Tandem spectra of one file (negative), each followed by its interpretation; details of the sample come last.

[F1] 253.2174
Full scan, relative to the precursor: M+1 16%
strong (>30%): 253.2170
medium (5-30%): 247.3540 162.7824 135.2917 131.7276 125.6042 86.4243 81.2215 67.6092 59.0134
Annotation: Tentative composition C16H29O2-. A better scan would help confirm this. Retention time: 12.2 min. Energy setting: 35.

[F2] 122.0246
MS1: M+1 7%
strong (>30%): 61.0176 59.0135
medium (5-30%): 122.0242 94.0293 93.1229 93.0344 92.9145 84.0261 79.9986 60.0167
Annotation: C6H4NO2-; most likely C6H5NO2 as [M-H]-. No structure assigned. Retention time: 12.2 min. Energy setting: 35.

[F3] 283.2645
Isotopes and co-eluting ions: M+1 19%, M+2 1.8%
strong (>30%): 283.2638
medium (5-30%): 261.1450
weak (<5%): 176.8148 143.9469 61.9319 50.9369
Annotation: Tentative composition C18H35O2-. Retention time: 12.2 min. Energy setting: 35.

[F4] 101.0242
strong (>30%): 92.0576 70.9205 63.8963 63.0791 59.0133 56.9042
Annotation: Ion formula C4H5O3-; adduct and structure open. A better scan would help confirm this. Some main peaks are unassigned, so the spectrum may be mixed. Retention time: 12.2 min. Energy setting: 35.

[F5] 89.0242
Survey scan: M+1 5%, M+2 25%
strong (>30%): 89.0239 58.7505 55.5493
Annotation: Tentative composition C3H5O3-. A better scan would help confirm this. Retention time: 12.2 min. Energy setting: 35.

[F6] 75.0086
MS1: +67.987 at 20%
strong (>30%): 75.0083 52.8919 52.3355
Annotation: Tentative composition C2H3O3-. Possibly formed in the source. Some main peaks are unassigned, so the spectrum may be mixed. Retention time: 12.2 min. Energy setting: 35.

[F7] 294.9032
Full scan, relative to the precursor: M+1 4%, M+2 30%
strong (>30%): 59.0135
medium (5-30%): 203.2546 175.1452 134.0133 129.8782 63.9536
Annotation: Likely salt cluster ion: C4H6O8ClK2-. A better scan would help confirm this. Retention time: 12.2 min. Energy setting: 35.

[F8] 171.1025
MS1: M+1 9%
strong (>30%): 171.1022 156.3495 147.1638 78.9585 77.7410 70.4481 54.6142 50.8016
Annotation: Ion formula C9H15O3-; adduct and structure open. A better scan would help confirm this. Some main peaks are unassigned, so the spectrum may be mixed. Retention time: 12.2 min. Energy setting: 35.

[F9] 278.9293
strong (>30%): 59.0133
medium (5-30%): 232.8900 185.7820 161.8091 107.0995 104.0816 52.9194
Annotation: Likely salt cluster ion: C4H6O8ClNaK-. A better scan would help confirm this. Retention time: 12.2 min. Energy setting: 35.

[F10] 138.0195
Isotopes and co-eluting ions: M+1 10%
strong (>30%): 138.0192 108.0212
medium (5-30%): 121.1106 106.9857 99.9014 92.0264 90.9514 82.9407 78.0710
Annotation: Tentatively 4-Nitrophenol, O=[N+]([O-])c1ccc(O)cc1 (C6H5NO3, [M-H]-). Retention time: 12.3 min. Energy setting: 35.

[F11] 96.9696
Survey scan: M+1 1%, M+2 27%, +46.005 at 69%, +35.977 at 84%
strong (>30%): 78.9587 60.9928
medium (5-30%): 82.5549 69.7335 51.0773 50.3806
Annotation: CH2ClO3-; most likely CH3ClO3 as [M-H]-. No structure assigned. A better scan would help confirm this. Retention time: 12.3 min. Energy setting: 35.
Peak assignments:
  60.9928 = CHO3- (loss of HCl)
  78.9587 = CClO2- (loss of H2O)
Candidates, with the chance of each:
  chloromethanetriol, OC(O)(O)Cl as [M-H]-, p=0.19
  Carbonic acid, O=C(O)O as [M+Cl]-, p=0.04
  something else, p=0.77

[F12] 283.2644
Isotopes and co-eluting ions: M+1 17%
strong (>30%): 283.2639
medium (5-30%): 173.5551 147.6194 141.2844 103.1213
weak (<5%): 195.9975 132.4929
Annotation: Tentative composition C18H35O2-. A better scan would help confirm this. Retention time: 12.3 min. Energy setting: 35.

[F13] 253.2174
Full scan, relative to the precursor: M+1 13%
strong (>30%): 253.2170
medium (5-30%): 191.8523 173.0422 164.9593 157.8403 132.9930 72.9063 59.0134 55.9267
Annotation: Tentative composition C16H29O2-. Retention time: 12.3 min. Energy setting: 35.

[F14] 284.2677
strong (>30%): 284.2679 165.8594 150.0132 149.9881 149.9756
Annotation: Tentative composition C18H35O2-. The selected precursor is its M+1 isotope peak. Retention time: 12.3 min. Energy setting: 35.

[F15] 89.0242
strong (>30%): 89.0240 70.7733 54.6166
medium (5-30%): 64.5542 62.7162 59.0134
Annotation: Tentative composition C3H5O3-. Possibly formed in the source. Retention time: 12.3 min. Energy setting: 35.

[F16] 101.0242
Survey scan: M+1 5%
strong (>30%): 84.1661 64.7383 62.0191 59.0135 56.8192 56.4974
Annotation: Ion formula C4H5O3-; adduct and structure open. A better scan would help confirm this. Some main peaks are unassigned, so the spectrum may be mixed. Retention time: 12.3 min. Energy setting: 35.

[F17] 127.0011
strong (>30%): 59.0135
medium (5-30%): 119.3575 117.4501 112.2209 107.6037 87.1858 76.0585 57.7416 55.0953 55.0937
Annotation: Tentative composition C3H4NaO4-. This ion alone may not settle the call. Some main peaks are unassigned, so the spectrum may be mixed. Retention time: 12.3 min. Energy setting: 35.

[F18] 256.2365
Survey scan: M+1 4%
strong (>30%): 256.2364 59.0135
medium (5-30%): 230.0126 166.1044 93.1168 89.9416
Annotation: Ion formula C16H31O2-; adduct and structure open. The selected precursor is its M+1 isotope peak. Retention time: 12.3 min. Energy setting: 35.

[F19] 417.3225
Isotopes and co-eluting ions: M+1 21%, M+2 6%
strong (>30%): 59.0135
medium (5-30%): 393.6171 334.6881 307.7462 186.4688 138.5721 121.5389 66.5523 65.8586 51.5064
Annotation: Ion formula C23H45O6-; adduct and structure open. Retention time: 12.3 min. Energy setting: 35.
Peak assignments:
  59.0135 = C2H3O2-

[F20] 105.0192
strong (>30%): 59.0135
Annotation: Tentative composition C3H5O4-. Retention time: 12.3 min. Energy setting: 35.
Peak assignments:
  59.0135 = C2H3O2- (loss of CH2O2)

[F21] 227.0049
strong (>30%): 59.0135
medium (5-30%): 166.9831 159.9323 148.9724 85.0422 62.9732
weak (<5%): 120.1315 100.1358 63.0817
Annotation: Unknown. The spectrum may be mixed. Retention time: 12.3 min. Energy setting: 35.

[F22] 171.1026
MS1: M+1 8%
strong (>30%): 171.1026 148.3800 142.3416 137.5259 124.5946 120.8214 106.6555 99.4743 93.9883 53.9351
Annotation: Tentative composition C9H15O3-. A better scan would help confirm this. Some main peaks are unassigned, so the spectrum may be mixed. Retention time: 12.3 min. Energy setting: 35.

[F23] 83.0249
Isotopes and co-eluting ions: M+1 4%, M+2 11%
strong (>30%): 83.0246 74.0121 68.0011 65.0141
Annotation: Tentative composition C3H3N2O-. Retention time: 12.3 min. Energy setting: 35.
Peak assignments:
  65.0141 = C3HN2- (loss of H2O)
  68.0011 = C2N2O-•
  83.0246 = C3H3N2O- (precursor)
Candidates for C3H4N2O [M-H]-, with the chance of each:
  N-cyanoacetamide, CC(=O)NC#N, p=0.08
  2-hydroxyiminopropanenitrile, CC(C#N)=NO, p=0.05
  something else, p=0.87

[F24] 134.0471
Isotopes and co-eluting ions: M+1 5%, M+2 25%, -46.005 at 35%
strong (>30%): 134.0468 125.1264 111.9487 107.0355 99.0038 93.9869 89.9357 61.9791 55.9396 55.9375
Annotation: Tentative composition C5H4N5-. Some main peaks are unassigned, so the spectrum may be mixed. Retention time: 12.3 min. Energy setting: 35.

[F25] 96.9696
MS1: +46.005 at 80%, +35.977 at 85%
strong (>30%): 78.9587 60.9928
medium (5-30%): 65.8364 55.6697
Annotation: CH2ClO3-; most likely CH3ClO3 as [M-H]-. No structure assigned. A better scan would help confirm this. Retention time: 12.3 min. Energy setting: 35.
Peak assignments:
  60.9928 = CHO3- (loss of HCl)
  78.9587 = CClO2- (loss of H2O)
Candidates, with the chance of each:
  chloromethanetriol, OC(O)(O)Cl as [M-H]-, p=0.19
  Carbonic acid, O=C(O)O as [M+Cl]-, p=0.04
  something else, p=0.77

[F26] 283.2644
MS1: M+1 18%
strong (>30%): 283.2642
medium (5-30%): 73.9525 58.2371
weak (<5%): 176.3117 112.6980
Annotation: Ion formula C18H35O2-; adduct and structure open. A better scan would help confirm this. Retention time: 12.4 min. Energy setting: 35.

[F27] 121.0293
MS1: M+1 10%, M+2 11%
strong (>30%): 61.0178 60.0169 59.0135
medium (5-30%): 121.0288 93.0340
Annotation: C7H5O2-; most likely C7H6O2 as [M-H]-. No structure assigned. Some main peaks are unassigned, so the spectrum may be mixed. Retention time: 12.4 min. Energy setting: 35.

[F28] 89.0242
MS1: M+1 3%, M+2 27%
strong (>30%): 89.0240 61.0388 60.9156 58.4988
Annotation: Ion formula C3H5O3-; adduct and structure open. Possibly formed in the source. Some main peaks are unassigned, so the spectrum may be mixed. Retention time: 12.4 min. Energy setting: 35.

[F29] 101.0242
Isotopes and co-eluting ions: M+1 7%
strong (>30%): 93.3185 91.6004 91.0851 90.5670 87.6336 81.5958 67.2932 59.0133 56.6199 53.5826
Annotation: Ion formula C4H5O3-; adduct and structure open. A better scan would help confirm this. Some main peaks are unassigned, so the spectrum may be mixed. Retention time: 12.4 min. Energy setting: 35.

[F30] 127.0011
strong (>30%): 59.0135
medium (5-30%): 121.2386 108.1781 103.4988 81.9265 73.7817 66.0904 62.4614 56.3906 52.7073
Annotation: Tentative composition C3H4NaO4-. This ion alone may not settle the call. Some main peaks are unassigned, so the spectrum may be mixed. Retention time: 12.4 min. Energy setting: 35.

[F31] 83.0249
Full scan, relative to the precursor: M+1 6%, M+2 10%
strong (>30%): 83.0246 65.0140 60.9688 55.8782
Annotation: Tentative composition C3H3N2O-. A better scan would help confirm this. Retention time: 12.4 min. Energy setting: 35.

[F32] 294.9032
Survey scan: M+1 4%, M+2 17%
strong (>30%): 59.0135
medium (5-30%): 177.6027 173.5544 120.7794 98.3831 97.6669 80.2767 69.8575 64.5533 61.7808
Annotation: Likely salt cluster ion: C4H6O8ClK2-. A better scan would help confirm this. Retention time: 12.4 min. Energy setting: 35.

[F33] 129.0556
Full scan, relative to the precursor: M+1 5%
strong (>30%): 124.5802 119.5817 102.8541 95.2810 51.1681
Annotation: Ion formula C6H9O3-; adduct and structure open. A better scan would help confirm this. Some main peaks are unassigned, so the spectrum may be mixed. Retention time: 12.4 min. Energy setting: 35.

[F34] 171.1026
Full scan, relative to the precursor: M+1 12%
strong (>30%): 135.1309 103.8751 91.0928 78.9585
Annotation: Tentative composition C9H15O3-. Some main peaks are unassigned, so the spectrum may be mixed. Retention time: 12.4 min. Energy setting: 35.

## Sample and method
Organism or sample type: Vibrio cholerae
MS platform: Thermo Fusion Orbitrap
Sample metadata: strain: N16961 background; method: hilic neg; material: bacterial cells
Data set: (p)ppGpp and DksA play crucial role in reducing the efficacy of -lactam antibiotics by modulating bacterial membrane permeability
